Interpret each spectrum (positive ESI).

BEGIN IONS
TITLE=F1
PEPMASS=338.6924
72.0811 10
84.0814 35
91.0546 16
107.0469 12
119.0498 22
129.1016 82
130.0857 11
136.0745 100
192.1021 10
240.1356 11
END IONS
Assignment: Low-mass fragments fit 130.0857 C6H12NO2+, 129.1016 C6H13N2O+, 72.0811 C4H10N+. RT = 2.7 min

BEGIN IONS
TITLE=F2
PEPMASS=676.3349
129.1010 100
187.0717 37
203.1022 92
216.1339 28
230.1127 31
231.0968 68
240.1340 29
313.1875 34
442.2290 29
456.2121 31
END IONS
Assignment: Not annotated. RT = 2.7 min

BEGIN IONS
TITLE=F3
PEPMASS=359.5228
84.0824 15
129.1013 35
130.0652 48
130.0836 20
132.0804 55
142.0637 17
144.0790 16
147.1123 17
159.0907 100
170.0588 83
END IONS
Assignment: Low-mass fragments fit 159.0907 C10H11N2+, 147.1123 C6H15N2O2+, 132.0804 C9H10N+, 130.0652 C9H8N+. RT = 3.1 min

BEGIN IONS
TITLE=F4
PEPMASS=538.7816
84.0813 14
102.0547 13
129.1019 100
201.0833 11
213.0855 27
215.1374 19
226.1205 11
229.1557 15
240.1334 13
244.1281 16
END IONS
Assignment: Low-mass fragments fit 129.1019 C6H13N2O+, 102.0547 C4H8NO2+. RT = 3.2 min

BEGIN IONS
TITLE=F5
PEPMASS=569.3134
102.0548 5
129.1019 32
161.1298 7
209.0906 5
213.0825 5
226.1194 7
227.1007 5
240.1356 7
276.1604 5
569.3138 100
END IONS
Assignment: Low-mass fragments fit 129.1019 C6H13N2O+, 102.0548 C4H8NO2+. RT = 3.3 min

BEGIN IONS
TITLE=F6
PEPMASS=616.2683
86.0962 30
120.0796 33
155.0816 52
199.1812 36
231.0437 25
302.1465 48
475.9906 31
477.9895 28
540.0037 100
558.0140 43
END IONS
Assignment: Low-mass fragments fit 86.0962 C5H12N+. RT = 3.6 min

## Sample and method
Species: Mus musculus
MS platform: impact
Preparation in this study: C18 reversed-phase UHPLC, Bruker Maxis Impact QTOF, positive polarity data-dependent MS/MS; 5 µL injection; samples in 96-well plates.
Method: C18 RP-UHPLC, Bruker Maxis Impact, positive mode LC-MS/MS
